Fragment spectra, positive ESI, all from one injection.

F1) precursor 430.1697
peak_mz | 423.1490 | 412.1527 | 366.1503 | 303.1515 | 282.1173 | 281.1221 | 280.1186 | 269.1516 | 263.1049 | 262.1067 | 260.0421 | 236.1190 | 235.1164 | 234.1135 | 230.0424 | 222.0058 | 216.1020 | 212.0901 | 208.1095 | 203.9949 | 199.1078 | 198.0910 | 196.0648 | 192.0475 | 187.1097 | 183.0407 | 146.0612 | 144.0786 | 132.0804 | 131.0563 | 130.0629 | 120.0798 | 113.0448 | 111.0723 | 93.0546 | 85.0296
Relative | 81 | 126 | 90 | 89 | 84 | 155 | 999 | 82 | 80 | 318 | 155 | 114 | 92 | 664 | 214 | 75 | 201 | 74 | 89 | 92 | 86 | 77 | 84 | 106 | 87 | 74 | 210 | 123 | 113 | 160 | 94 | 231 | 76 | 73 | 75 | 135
label | - | - | - | - | C10H20NO8+ | - | C14H18NO5+ | - | - | C14H16NO4+ | - | - | - | C13H16NO3+ | C9H10O7+• | - | C13H14NO2+ | - | - | - | - | C13H12NO+ | - | - | - | - | C9H8NO+ | - | C9H10N+ | - | - | - | - | - | C3H9O3+ | -
ID: Ion C19H28NO10+, likely [M+H]+ of C19H27NO10; structure open. This scan alone may not settle the call. Confidence 0.90. Retention time: 0.7 min.

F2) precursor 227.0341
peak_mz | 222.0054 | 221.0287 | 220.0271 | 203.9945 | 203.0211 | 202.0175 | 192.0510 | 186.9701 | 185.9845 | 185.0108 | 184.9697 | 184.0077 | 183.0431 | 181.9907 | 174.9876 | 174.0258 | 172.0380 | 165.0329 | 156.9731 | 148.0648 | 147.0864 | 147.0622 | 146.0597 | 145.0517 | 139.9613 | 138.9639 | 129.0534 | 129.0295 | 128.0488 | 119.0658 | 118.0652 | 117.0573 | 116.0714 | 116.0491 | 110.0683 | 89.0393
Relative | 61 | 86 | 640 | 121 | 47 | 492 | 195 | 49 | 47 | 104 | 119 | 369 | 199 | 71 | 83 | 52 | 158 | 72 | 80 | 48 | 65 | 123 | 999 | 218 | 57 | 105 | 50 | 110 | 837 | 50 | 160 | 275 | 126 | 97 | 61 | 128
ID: Probably not a sample metabolite as such: calcium adduct ion, CaC8H10N3ONa+. Confidence 0.55. Retention time: 0.7 min.

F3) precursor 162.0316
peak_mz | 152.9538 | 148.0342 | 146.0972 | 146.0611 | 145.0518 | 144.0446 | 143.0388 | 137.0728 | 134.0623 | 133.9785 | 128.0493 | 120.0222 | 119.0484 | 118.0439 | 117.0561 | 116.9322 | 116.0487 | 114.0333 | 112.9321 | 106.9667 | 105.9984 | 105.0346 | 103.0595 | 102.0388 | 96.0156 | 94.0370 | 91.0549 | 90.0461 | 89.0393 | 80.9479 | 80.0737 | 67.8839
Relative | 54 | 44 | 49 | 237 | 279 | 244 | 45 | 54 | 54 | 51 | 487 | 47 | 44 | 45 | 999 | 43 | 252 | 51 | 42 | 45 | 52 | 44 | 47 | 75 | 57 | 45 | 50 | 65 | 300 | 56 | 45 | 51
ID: By mass alone: 89.0393 C7H5+. Retention time: 0.7 min.

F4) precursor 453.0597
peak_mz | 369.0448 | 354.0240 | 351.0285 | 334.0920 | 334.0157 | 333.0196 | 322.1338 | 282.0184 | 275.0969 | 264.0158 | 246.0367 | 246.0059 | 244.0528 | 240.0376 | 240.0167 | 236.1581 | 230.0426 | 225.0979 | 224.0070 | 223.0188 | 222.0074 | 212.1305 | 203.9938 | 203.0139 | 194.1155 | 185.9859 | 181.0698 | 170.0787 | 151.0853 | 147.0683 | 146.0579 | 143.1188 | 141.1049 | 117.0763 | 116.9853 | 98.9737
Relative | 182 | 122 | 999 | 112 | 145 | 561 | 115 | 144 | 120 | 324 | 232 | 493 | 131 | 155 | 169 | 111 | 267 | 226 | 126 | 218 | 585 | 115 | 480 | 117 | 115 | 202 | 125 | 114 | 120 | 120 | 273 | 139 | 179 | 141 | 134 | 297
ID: By mass alone: 143.1188 C7H15N2O+. Retention time: 0.8 min.

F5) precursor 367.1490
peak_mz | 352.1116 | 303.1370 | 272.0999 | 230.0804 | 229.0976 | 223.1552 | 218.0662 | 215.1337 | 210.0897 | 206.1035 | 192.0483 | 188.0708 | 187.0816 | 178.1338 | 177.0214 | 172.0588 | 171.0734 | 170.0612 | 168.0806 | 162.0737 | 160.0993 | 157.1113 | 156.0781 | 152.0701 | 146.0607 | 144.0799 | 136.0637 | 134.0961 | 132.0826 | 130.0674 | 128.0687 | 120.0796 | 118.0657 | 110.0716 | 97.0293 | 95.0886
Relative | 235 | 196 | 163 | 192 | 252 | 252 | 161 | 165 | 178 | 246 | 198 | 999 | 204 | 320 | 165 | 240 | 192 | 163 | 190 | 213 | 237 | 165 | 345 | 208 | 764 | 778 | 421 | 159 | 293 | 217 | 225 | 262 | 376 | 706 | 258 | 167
label | - | - | C11H16N2O6+• | C13H12NO3+ | C13H13N2O2+ | - | C8H12NO6+ | - | C11H14O4+• | C8H16NO5+ | - | C11H10NO2+ | - | - | - | - | - | C11H8NO+ | C12H10N+ | - | C10H12N2+• | - | - | C8H10NO2+ | C9H8NO+ | C10H10N+ | C7H8N2O+• | C9H12N+ | - | - | - | - | C8H8N+ | - | C5H5O2+ | -
ID: Tentatively 1-beta-D-Glucopyranosyl-L-tryptophan, NC(Cc1cn(C2OC(CO)C(O)C(O)C2O)c2ccccc12)C(=O)O or a related isomer (C17H22N2O7, [M+H]+). Confidence 0.60. Retention time: 0.8 min.
Possible structures for C17H22N2O7 [M+H]+ (probability): 1-beta-D-Glucopyranosyl-L-tryptophan, NC(Cc1cn(C2OC(CO)C(O)C(O)C2O)c2ccccc12)C(=O)O 0.47 | O=C(O)C(Cc1c[nH]c2ccccc12)NCC(=O)C(O)C(O)C(O)CO 0.04 | other 0.49

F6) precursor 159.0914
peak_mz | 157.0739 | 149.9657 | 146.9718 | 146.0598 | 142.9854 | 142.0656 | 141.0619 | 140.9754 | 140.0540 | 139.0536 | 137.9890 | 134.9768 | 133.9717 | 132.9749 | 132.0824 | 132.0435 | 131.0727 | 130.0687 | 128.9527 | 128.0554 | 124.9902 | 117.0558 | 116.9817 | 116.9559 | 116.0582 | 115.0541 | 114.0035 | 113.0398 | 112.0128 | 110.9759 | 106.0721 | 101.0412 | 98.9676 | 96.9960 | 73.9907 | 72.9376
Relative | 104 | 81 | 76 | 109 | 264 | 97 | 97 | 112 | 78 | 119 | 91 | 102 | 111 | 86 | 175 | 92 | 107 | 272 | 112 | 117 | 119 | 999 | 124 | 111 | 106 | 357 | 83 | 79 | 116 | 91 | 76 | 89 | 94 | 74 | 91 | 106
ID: Ion C10H11N2+, likely [M+H]+ of C10H10N2; structure open. Much of the strong signal is not assigned to this ion. Retention time: 0.9 min.

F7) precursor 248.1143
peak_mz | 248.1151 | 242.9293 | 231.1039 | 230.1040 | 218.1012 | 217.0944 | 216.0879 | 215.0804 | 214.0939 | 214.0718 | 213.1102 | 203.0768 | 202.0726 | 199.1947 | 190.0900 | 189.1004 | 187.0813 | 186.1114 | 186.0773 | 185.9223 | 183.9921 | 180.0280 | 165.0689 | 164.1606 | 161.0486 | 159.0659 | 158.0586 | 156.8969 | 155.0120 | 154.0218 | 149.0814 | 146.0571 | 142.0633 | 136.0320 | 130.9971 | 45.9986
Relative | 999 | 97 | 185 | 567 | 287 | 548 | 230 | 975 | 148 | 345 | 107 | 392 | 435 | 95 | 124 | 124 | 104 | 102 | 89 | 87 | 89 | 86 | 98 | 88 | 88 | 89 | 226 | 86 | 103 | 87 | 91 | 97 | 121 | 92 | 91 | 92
label | C11H14N5O2+ precursor | - | - | C11H12N5O+ (H2O lost) | - | - | C10H10N5O+ (CH4O lost) | C10H9N5O+• | - | C10H8N5O+ (CH6O lost) | - | - | C9H8N5O+ (C2H6O lost) | - | - | C9H11N5+• | - | - | C9H8N5+ (C2H6O2 lost) | - | - | - | - | - | - | C8H7N4+ (C3H7NO2 lost) | C8H6N4+• | - | - | - | C7H9N4+ (C4H5NO2 lost) | - | - | - | - | -
ID: Ion formula probably C11H14N5O2+. Confidence 0.54. Retention time: 0.9 min.

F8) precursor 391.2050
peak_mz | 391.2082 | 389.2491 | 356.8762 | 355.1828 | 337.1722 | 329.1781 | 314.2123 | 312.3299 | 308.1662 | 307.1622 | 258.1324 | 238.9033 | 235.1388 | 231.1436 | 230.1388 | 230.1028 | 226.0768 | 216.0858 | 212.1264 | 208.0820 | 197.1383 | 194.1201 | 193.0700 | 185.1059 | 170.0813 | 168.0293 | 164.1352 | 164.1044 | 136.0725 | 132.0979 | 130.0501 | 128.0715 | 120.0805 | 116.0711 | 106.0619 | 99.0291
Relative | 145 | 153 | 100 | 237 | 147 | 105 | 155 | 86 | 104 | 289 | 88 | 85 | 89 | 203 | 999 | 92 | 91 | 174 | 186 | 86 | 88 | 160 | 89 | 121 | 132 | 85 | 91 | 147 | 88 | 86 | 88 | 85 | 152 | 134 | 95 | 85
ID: Mass differences fit 2 H2O to 355.1828, 3 H2O to 337.1722. By mass alone: 130.0501 C5H8NO3+, 128.0715 C6H10NO2+, 120.0805 C8H10N+, 116.0711 C5H10NO2+. Commonly read as 120.0805 (phenylalanine immonium), though other structures fit. Retention time: 1.4 min.

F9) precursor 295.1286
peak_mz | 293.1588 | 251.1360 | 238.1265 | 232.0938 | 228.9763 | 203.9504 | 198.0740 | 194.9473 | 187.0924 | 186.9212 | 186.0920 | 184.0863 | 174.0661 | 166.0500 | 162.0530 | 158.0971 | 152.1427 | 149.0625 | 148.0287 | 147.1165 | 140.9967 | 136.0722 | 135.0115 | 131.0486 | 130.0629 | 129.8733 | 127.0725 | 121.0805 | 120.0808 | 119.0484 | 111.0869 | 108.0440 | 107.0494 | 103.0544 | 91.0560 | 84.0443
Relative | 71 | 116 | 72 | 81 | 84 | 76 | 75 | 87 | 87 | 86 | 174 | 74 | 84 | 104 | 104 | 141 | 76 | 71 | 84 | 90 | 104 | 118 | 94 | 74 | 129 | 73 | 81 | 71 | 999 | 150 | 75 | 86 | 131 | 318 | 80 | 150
label | - | - | - | - | - | - | - | - | - | - | C12H12NO+ | - | - | C8H8NO3+ | - | C11H12N+ | - | - | - | C11H15+ | - | - | - | C9H7O+ | - | - | - | - | C8H10N+ | C8H7O+ | - | C6H6NO+ | C7H7O+ | C8H7+ | - | C4H6NO+
ID: [M+H]+ of C14H18N2O5; best candidate, uncertain: Glutamylphenylalanine, NC(CCC(=O)NC(Cc1ccccc1)C(=O)O)C(=O)O. Class: Carboxylic acids and derivatives. Confidence 0.58. Retention time: 1.4 min.
Possible structures for C14H18N2O5 [M+H]+ (probability): Glutamylphenylalanine, NC(CCC(=O)NC(Cc1ccccc1)C(=O)O)C(=O)O 0.58 | Gaburedin A, O=C(O)CCCNC(=O)NC(Cc1ccccc1)C(=O)O 0.05 | other 0.37

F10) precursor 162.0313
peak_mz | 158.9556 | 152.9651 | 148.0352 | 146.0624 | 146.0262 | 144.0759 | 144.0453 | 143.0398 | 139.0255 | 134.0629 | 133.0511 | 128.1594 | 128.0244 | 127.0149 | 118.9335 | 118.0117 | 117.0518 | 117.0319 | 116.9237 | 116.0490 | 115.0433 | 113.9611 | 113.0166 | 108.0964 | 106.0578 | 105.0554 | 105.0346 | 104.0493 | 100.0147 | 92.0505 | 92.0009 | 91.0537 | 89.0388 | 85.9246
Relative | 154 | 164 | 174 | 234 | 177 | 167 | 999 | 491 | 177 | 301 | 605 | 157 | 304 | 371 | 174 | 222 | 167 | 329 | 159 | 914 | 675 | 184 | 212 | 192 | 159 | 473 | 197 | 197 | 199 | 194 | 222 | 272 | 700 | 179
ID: By mass alone: 89.0388 C7H5+. Retention time: 1.4 min.

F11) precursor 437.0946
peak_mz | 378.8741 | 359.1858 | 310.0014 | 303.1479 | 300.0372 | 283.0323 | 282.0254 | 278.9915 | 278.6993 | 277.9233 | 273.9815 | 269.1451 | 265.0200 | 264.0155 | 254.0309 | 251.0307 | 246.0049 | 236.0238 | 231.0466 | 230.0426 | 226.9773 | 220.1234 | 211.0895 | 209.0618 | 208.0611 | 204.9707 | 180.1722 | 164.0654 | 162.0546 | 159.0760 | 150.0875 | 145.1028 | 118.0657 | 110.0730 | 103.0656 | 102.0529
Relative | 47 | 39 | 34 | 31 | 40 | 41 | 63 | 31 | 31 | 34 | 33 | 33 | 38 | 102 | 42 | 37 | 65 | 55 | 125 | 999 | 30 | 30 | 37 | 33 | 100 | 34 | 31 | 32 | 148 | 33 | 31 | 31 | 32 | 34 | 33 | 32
label | - | - | - | - | - | C12H8N2NaO5+ | C11H8NO8+ | - | - | - | - | - | - | C11H6NO7+ | C10H8NO7+ | - | - | - | - | C10H9NNaO4+ | - | - | - | - | C10H10NO4+ | - | - | - | C9H8NO2+ | - | - | - | - | - | - | -
ID: Ion formula probably C20H18N2NaO8+. This scan alone may not settle the call. Confidence 0.83. Retention time: 1.5 min.

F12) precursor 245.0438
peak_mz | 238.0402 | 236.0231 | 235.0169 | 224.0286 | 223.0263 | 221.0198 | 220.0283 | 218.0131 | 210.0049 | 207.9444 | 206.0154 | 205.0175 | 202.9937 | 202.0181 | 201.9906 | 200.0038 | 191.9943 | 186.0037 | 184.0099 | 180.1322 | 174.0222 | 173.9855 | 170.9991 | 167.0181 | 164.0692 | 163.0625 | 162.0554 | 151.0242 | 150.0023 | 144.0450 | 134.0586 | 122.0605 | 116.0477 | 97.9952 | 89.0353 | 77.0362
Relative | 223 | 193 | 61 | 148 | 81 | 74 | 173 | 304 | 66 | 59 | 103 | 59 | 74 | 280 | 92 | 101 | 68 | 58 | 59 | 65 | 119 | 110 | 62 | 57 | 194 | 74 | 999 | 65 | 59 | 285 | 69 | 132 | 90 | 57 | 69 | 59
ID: Probably not a sample metabolite as such: calcium adduct ion, CaC7H13N2O5+. Confidence 0.69. Retention time: 1.6 min.

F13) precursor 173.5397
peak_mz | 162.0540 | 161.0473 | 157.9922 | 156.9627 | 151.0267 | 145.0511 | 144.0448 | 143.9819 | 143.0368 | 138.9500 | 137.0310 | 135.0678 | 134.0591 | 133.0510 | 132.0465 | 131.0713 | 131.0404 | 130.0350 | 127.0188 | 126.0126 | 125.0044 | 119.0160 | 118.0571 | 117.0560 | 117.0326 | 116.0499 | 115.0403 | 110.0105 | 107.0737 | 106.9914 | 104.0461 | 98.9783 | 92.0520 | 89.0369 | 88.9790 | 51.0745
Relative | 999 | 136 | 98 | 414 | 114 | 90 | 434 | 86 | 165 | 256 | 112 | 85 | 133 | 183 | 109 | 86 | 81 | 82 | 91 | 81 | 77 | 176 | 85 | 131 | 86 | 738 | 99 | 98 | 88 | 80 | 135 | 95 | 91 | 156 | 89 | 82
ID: No confident match or formula. Retention time: 1.6 min.

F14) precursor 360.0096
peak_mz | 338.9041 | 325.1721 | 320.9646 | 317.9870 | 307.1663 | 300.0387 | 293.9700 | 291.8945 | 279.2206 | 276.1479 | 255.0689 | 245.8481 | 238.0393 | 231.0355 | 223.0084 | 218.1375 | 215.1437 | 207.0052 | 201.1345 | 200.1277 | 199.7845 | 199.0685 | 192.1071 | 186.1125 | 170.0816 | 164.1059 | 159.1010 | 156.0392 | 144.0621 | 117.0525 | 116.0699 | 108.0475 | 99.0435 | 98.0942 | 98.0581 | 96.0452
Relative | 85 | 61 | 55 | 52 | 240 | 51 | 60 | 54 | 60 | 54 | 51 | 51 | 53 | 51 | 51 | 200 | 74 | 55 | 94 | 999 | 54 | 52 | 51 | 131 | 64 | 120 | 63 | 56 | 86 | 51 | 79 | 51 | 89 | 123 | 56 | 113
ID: By mass alone: 116.0699 C5H10NO2+, 96.0452 C5H6NO+. Retention time: 1.7 min.

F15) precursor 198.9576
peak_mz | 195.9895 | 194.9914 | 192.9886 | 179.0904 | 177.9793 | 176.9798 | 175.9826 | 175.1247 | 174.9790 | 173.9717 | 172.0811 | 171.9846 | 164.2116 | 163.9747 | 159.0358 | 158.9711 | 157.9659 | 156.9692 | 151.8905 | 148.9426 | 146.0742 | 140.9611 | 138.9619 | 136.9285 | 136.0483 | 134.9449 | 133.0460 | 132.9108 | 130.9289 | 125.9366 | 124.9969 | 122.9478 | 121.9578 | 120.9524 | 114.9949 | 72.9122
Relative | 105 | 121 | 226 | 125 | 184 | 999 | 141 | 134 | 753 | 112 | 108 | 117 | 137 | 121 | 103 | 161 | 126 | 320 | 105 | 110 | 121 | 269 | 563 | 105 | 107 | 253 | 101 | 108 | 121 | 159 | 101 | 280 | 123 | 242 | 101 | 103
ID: Reads as inorganic or metal-containing ion. Confidence 0.65. Retention time: 2.1 min.

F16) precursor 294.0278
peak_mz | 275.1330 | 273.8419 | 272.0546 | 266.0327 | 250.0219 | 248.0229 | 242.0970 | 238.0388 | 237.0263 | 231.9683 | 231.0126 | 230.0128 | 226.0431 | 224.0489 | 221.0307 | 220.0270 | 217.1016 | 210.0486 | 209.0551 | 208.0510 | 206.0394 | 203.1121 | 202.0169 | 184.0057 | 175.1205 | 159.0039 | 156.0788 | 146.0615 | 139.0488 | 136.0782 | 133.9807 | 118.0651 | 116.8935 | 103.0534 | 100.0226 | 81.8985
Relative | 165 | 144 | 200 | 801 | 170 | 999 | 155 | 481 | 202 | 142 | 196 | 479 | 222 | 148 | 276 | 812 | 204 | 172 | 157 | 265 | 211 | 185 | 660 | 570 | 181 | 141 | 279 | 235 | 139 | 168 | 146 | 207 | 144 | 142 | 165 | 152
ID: Tentative formulas, best first: C9H12NO8S+ (65% of fragment height). The first would be C9H11NO8S as [M+H]+. If C9H12NO8S+: fragment formulas: 266.0327 C8H12NO7S+, 248.0229 C8H10NO6S+, 238.0388 C7H12NO6S+, 231.0126 C8H7O8+, 230.0128 C8H8NO5S+, 220.0270 C7H10NO5S+, 202.0169 C7H8NO4S+, 184.0057 C7H6NO3S+, 118.0651 C8H8N+, 103.0534 C8H7+, 100.0226 C4H6NS+. Mass differences fit CO to 266.0327, CH2O2 to 248.0229, CH2O2 + H2O to 230.0128, C2H2O3 to 220.0270. Retention time: 2.5 min.

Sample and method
Organism: Mus musculus
Mass spectrometer: maXis
Method: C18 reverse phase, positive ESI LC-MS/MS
Treatment: GOS in drinking water
Material: feces
Treatment stage: Treatment
Time: day of treatment: d3
Keywords: Metabolomics
